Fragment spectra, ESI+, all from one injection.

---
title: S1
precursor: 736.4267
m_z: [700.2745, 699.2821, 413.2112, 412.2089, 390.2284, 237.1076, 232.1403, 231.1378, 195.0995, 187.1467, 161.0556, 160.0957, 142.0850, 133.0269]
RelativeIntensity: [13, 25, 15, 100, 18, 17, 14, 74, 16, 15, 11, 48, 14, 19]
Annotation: Low-mass fragments fit 160.0957 C7H14NO3+, 142.0850 C7H12NO2+. tR 319 s.

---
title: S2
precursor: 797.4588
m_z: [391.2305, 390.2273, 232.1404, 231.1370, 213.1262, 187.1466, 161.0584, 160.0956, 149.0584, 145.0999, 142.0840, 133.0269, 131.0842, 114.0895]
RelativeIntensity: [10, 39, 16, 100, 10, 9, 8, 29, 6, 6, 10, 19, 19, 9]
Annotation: Low-mass fragments fit 160.0956 C7H14NO3+, 145.0999 C11H13+, 131.0842 C10H11+. tR 324 s.

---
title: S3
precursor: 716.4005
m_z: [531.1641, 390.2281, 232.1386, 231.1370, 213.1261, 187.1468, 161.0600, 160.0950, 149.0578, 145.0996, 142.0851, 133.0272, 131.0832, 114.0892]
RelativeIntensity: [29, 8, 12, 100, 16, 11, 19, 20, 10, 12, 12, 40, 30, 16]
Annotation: Low-mass fragments fit 145.0996 C11H13+, 142.0851 C7H12NO2+. tR 324 s.

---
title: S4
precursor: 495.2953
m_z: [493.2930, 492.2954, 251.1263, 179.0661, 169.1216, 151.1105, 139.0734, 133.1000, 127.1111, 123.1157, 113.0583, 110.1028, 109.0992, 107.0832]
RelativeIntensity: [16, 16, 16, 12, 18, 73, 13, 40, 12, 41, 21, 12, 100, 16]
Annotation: Best ion formula, uncertain: C27H43O8+. Confidence 0.59. tR 326 s.
Annotated peaks: 251.1263 C14H19O4+ | 169.1216 C10H17O2+ | 151.1105 C10H15O+ | 139.0734 C8H11O2+ | 133.1000 C10H13+ | 127.1111 C8H15O+ | 123.1157 C9H15+ | 113.0583 C6H9O2+ | 109.0992 C8H13+

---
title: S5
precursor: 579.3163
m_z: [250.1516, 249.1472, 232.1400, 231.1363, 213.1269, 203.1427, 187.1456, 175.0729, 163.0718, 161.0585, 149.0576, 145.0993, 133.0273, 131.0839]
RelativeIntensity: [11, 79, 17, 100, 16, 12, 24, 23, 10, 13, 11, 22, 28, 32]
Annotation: Best ion formula, uncertain: C31H47O10+. Confidence 0.51. tR 326 s.
Annotated peaks: 249.1472 C15H21O3+ | 231.1363 C15H19O2+ | 187.1456 C14H19+ | 175.0729 C11H11O2+ | 161.0585 C10H9O2+ | 149.0576 C9H9O2+ | 145.0993 C11H13+ | 133.0273 C8H5O2+ | 131.0839 C10H11+

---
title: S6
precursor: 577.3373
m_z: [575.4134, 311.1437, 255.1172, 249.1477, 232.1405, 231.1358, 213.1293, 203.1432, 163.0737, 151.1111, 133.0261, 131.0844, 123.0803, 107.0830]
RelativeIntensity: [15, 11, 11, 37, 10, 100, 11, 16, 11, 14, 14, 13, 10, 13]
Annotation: Low-mass fragments fit 151.1111 C10H15O+, 131.0844 C10H11+. tR 328 s.

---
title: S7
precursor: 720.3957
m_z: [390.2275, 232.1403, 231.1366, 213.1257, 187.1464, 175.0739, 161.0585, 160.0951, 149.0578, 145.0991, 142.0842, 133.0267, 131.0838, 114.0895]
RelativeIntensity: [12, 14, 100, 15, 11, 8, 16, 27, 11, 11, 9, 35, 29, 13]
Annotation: Low-mass fragments fit 145.0991 C11H13+, 131.0838 C10H11+. tR 333 s.

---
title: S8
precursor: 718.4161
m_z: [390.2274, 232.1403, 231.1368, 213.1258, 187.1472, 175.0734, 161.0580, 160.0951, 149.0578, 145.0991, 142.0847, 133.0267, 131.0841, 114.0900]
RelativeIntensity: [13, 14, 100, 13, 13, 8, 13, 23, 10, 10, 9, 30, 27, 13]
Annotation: Low-mass fragments fit 145.0991 C11H13+, 131.0841 C10H11+. tR 335 s.

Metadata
Source: Tausonia pullulans
Instrument: impact HD
Preparation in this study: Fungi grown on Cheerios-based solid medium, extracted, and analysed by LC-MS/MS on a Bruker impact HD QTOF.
Medium: Cheerios-based medium
Material: fungal culture extract
Title: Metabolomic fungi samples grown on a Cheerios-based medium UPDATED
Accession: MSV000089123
